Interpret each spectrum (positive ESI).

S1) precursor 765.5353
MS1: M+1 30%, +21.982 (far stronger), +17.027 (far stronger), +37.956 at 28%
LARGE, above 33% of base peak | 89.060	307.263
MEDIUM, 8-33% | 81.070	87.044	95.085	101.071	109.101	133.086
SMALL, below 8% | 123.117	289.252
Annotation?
Ion formula probably C40H77O13+. This ion alone may not settle the call. Confidence 0.70. It comes off at 7.1 min. Collision energy 30.
Peaks:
  307.263 C20H35O2+
  289.252 C20H33O+
  133.086 C6H13O3+
  123.117 C9H15+
  109.101 C8H13+
  95.085 C7H11+
  89.060 C4H9O2+
  87.044 C4H7O2+
  81.070 C6H9+

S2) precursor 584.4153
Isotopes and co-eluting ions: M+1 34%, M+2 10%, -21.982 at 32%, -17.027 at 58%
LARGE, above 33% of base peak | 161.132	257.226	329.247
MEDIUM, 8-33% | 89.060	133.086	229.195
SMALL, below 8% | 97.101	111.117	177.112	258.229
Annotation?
Likely formula C32H54O8 ([M+NH4]+, ion C32H58NO8+). Confidence 0.78. It comes off at 7.1 min. Collision energy 30.
Peaks:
  257.226 C19H29+
  229.195 C17H25+
  161.132 C12H17+
  111.117 C8H15+
  97.101 C7H13+

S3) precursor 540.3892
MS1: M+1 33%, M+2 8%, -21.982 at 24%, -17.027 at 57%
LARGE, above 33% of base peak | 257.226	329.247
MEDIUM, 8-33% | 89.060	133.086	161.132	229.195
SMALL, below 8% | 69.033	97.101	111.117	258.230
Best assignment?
Likely CC(C)C1=CC2=CCC3C(C)(C(=O)OCCOCCOCCOCCOCCO)CCCC3(C)C2CC1 (C30H50O7, [M+NH4]+). Confidence 0.70. It comes off at 7.1 min. Collision energy 30.
Chance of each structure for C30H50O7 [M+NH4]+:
  CC(C)C1=CC2=CCC3C(C)(C(=O)OCCOCCOCCOCCOCCO)CCCC3(C)C2CC1 (0.70)
  other (0.30)
Peaks:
  257.226 C19H29+ from *C1(C)CCCC2(C)C3CCC(C(C)C)=CC3=CCC12
  229.195 C17H25+
  161.132 C12H17+
  111.117 C8H15+
  97.101 C7H13+
  69.033 C4H5O+

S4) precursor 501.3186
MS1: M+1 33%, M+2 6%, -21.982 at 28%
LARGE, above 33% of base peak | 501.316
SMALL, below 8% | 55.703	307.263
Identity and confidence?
The ion is C28H46NaO6+. This ion alone may not settle the call. It comes off at 7.1 min. Collision energy 30.

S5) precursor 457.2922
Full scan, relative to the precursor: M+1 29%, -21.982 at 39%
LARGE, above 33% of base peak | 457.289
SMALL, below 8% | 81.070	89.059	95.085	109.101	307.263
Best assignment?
By mass alone: 109.101 C8H13+, 95.085 C7H11+, 89.059 C4H9O2+, 81.070 C6H9+. Possible markers: 89.059 (polyethylene glycol unit). Ranked ion formulas (unconfirmed): C26H42NaO5+ (score 0.28, explains 100%). It comes off at 7.1 min. Collision energy 30.

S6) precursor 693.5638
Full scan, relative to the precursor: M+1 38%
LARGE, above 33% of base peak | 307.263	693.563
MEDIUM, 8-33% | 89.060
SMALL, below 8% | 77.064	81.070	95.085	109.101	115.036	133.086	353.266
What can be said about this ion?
Ion formula probably C40H78NaO7+. Confidence 0.82. It comes off at 7.2 min. Collision energy 30.
Peaks:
  693.563 C40H78NaO7+ (precursor)
  353.266 C19H38NaO4+
  307.263 C20H35O2+
  115.036 C3H8NaO3+
  109.101 C8H13+
  95.085 C7H11+
  81.070 C6H9+

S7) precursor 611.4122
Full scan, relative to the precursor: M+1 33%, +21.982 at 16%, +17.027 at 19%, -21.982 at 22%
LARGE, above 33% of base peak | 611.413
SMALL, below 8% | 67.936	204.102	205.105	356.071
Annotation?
The ion is C32H60NaO9+. This ion alone may not settle the call. It comes off at 7.2 min. Collision energy 30.

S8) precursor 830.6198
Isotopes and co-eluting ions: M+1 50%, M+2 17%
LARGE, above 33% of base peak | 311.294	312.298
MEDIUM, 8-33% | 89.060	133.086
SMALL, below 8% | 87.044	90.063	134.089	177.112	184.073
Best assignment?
[M+NH4]+ of C42H84O14; probably CCCCCCCCCCCCCCCCCC(=O)OCCOCCOCCOCCOCCOCCOCCOCCOCCOCCOCCOCCO or a near isomer. Confidence 0.72. It comes off at 7.2 min. Collision energy 30.
Chance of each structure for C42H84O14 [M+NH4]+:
  CCCCCCCCCCCCCCCCCC(=O)OCCOCCOCCOCCOCCOCCOCCOCCOCCOCCOCCOCCO (0.72)
  other (0.28)
Peaks:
  311.294 C20H39O2+
  133.086 C6H13O3+
  89.060 C4H9O2+

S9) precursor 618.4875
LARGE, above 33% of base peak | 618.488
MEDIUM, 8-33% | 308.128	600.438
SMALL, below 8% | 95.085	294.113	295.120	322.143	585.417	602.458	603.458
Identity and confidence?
By mass alone: 95.085 C7H11+. The spectrum may be mixed. It comes off at 7.2 min. Collision energy 30.

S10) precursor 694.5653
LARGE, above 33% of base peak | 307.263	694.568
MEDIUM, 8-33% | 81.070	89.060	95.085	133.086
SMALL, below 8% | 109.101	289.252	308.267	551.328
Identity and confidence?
Ion formula probably C40H78NaO7+. The selected precursor is its M+1 isotope peak. Confidence 0.74. The spectrum may be mixed. It comes off at 7.2 min. Collision energy 30.

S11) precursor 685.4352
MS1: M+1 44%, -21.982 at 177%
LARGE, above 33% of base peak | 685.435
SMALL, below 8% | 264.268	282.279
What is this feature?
The ion is C42H63NaO4P+. This ion alone may not settle the call. It comes off at 7.2 min. Collision energy 30.

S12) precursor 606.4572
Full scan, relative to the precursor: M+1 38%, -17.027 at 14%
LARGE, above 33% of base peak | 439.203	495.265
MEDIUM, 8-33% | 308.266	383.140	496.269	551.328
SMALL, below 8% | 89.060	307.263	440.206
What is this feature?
The ion is C32H64NO9+. A better scan would help confirm this. Some main peaks are unassigned, so the spectrum may be mixed. It comes off at 7.2 min. Collision energy 30.

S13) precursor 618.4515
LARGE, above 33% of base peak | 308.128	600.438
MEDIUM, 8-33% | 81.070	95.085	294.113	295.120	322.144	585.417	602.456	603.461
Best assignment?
By mass alone: 95.085 C7H11+, 81.070 C6H9+. The spectrum may be mixed. It comes off at 7.2 min. Collision energy 30.

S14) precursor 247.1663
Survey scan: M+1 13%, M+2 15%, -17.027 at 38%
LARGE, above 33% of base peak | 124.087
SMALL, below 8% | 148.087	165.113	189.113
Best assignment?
Ion formula probably C12H19N6+. Confidence 0.74. It comes off at 7.2 min. Collision energy 30.
Peaks:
  124.087 C6H10N3+

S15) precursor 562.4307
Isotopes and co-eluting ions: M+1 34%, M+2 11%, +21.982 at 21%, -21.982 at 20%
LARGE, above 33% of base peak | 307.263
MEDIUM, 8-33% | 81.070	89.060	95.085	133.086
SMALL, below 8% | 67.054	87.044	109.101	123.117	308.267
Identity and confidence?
[M+NH4]+ of C30H56O8; a weak lead is CCCCCC=CCC=CCCCCCCCC(=O)OCCOCCOCCOCCOCCOCCO or something close to it. Confidence 0.64. It comes off at 7.2 min. Collision energy 30.
Chance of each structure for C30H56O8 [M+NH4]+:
  CCCCCC=CCC=CCCCCCCCC(=O)OCCOCCOCCOCCOCCOCCO (0.64)
  other (0.36)
Peaks:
  307.263 C20H35O2+
  123.117 C9H15+
  109.101 C8H13+
  95.085 C7H11+
  81.070 C6H9+
  67.054 C5H7+

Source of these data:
Species: Lacticaseibacillus casei
Acquired on: Thermo Orbitrap Exploris 120
Sample: dose: 1.5 mM; genotype: evolved strain; method: positive ion mode, reversed phase; treatment: hydrogen peroxide oxidative stress; material: bacterial cells; medium: MRS; time: 2 hours
Dataset: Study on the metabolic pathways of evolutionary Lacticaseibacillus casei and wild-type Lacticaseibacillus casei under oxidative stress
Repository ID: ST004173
